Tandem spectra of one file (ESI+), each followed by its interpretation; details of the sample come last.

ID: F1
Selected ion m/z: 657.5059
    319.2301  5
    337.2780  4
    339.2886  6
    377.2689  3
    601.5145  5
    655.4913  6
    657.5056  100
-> Best ion formula, uncertain: C39H70NaO6+. A better scan would help confirm this. Elutes at 11.1 min.

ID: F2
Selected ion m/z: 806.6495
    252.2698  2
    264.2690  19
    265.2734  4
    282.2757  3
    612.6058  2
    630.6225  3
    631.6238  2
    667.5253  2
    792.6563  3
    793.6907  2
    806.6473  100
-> Best ion formula, uncertain: C48H88NO8+. This spectrum alone may not be enough to confirm it. Elutes at 12.5 min.
Peak assignments: 252.2698 C17H34N+; 264.2690 C18H34N+; 612.6058 C42H78NO+; 806.6473 C48H88NO8+ (precursor)

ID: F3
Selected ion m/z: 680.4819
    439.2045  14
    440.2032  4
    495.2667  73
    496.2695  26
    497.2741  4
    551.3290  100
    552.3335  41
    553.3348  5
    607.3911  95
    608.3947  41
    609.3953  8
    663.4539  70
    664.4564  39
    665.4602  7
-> Likely Tris(2,4-di-tert-butylphenyl)phosphate, CC(C)(C)c1ccc(OP(=O)(Oc2ccc(C(C)(C)C)cc2C(C)(C)C)Oc2ccc(C(C)(C)C)cc2C(C)(C)C)c(C(C)(C)C)c1 (C42H63O4P, [M+NH4]+). Class: Organic phosphoric acids and derivatives. Elutes at 11.8 min.
Ranked candidates for C42H63O4P [M+NH4]+: Tris(2,4-di-tert-butylphenyl)phosphate, CC(C)(C)c1ccc(OP(=O)(Oc2ccc(C(C)(C)C)cc2C(C)(C)C)Oc2ccc(C(C)(C)C)cc2C(C)(C)C)c(C(C)(C)C)c1: 80%; not listed: 20%
Peak assignments: 439.2045 C26H32O4P+; 495.2667 C30H40O4P+; 551.3290 C34H48O4P+; 607.3911 C38H56O4P+ loss of C4H11N; 663.4539 C42H64O4P+ loss of NH3

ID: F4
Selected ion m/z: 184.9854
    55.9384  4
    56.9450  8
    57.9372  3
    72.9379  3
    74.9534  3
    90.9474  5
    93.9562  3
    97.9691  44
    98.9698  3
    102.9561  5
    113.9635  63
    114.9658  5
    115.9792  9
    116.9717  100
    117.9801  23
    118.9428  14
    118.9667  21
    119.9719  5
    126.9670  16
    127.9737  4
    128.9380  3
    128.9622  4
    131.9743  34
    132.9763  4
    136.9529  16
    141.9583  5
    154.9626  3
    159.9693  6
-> Reads as inorganic or metal-containing ion. A better scan would help confirm this. Elutes at 13.3 min.

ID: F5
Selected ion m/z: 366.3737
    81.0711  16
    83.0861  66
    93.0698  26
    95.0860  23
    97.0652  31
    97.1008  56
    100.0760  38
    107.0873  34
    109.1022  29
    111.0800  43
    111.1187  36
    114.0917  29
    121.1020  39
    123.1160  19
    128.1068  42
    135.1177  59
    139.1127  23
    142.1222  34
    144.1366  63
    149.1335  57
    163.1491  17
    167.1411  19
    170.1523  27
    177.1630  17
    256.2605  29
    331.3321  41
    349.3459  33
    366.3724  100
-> The ion is C24H48NO+. Elutes at 10.3 min.
Peak assignments: 83.0861 C6H11+; 93.0698 C7H9+; 95.0860 C7H11+; 97.0652 C6H9O+; 97.1008 C7H13+; 100.0760 C5H10NO+; 109.1022 C8H13+; 111.0800 C7H11O+; 114.0917 C6H12NO+; 121.1020 C9H13+; 123.1160 C9H15+; 128.1068 C7H14NO+; 135.1177 C10H15+; 139.1127 C9H15O+; 142.1222 C8H16NO+; 163.1491 C12H19+; 177.1630 C13H21+; 349.3459 C24H45O+ loss of NH3; 366.3724 C24H48NO+ (precursor)

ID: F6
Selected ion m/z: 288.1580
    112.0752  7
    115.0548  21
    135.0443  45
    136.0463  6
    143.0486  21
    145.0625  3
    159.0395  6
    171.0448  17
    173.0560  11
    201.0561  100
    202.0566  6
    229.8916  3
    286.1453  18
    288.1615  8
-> Best ion formula, uncertain: C17H22NO3+. Elutes at 10.1 min.

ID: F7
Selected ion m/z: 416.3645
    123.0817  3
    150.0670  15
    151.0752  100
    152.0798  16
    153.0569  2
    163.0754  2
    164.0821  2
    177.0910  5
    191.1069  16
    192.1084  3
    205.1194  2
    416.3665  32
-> Candidate ion formulas, none certain: C24H51NO2P+, score 0.12. Elutes at 10.8 min.

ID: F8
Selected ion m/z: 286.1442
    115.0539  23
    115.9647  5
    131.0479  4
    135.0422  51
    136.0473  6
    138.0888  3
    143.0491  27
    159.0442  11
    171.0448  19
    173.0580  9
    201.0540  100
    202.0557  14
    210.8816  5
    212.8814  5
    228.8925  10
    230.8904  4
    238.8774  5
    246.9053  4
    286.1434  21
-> The ion is C17H20NO3+. A better scan would help confirm this. Elutes at 10.5 min.
Peak assignments: 115.0539 C9H7+; 143.0491 C10H7O+; 159.0442 C10H7O2+; 171.0448 C11H7O2+; 201.0540 C12H9O3+ loss of C5H11N; 286.1434 C17H20NO3+ (precursor)

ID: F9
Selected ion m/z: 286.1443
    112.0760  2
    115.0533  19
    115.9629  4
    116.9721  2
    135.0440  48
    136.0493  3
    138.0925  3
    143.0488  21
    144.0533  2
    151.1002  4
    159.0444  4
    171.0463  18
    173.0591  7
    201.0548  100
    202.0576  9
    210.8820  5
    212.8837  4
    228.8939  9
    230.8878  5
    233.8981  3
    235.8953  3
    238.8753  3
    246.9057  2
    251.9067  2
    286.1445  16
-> The ion is C17H20NO3+. Class: Benzodioxoles. A better scan would help confirm this. Elutes at 11.1 min.
Peak assignments: 115.0533 C9H7+; 135.0440 C8H7O2+; 143.0488 C10H7O+; 173.0591 C11H9O2+; 201.0548 C12H9O3+ loss of C5H11N; 286.1445 C17H20NO3+ (precursor)

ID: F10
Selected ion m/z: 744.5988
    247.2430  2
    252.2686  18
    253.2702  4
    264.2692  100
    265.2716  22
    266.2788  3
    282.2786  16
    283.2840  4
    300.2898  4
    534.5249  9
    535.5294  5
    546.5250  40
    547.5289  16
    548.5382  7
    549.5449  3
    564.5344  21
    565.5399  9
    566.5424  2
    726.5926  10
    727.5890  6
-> Tentatively the lipid HexCer 36:1;O3 (C42H81NO9, [M+H]+). Elutes at 10.9 min.
Peak assignments: 252.2686 C17H34N+; 264.2692 C18H34N+; 282.2786 C18H36NO+; 534.5249 C35H68NO2+; 546.5250 C36H68NO2+; 548.5382 C36H70NO2+; 564.5344 C36H70NO3+

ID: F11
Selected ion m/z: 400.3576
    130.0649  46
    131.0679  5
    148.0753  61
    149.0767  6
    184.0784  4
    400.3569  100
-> Candidate ion formulas, none certain: C27H46NO+, score 0.83. The first would be C27H45NO as [M+H]+. If C27H46NO+: main product ions: 148.0753 C9H10NO+, 130.0649 C9H8N+. Elutes at 10.2 min.

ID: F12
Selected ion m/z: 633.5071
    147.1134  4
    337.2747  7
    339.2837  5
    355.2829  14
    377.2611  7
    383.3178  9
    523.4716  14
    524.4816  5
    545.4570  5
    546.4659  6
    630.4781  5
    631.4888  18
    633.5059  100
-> Best ion formula, uncertain: C37H70NaO6+. Elutes at 10.6 min.
Peak assignments: 337.2747 C21H37O3+; 546.4659 C35H62O4+•; 633.5059 C37H70NaO6+ (precursor)

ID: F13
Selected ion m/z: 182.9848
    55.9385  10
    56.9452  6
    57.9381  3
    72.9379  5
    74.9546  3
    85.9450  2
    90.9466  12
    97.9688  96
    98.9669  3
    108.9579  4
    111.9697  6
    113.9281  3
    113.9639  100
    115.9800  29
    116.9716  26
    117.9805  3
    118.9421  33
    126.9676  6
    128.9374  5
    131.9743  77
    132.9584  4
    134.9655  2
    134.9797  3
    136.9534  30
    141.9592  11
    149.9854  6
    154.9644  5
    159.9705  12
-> Reads as inorganic or metal-containing ion. Elutes at 13.4 min.

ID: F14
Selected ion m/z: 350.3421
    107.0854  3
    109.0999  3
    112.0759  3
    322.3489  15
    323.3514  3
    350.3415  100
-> By mass alone: 112.0759 C6H10NO+, 107.0854 C8H11+. Elutes at 11.2 min.

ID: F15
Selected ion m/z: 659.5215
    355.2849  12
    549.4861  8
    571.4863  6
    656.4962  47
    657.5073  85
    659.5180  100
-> Best ion formula, uncertain: C39H72NaO6+. Elutes at 10.8 min.

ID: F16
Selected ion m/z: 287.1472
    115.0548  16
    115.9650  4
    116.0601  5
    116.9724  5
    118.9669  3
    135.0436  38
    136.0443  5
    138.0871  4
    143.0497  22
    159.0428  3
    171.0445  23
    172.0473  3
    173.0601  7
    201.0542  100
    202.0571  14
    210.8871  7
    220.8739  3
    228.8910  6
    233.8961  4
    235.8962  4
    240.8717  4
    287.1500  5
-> The ion is C17H20NO3+. Class: Benzodioxoles. What was isolated is the M+1 isotope of that ion. Elutes at 10.5 min.

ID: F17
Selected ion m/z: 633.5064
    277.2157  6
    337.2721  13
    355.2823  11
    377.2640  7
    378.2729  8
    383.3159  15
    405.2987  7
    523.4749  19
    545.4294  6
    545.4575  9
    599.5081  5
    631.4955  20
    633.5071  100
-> Best ion formula, uncertain: C37H70NaO6+. Class: Glycerolipids. Elutes at 10.6 min.
Peak assignments: 277.2157 C18H29O2+; 377.2640 C21H38NaO4+; 383.3159 C23H43O4+; 405.2987 C23H42NaO4+; 523.4749 C33H63O4+; 545.4575 C35H61O4+ loss of C2H9NaO2; 633.5071 C37H70NaO6+ (precursor)

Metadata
Source given for the study: food metagenome
Mass spectrometer: maXis
Preparation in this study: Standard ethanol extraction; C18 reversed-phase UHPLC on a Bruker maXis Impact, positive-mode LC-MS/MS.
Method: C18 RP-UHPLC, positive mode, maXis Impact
Extract: ethanol
Dataset: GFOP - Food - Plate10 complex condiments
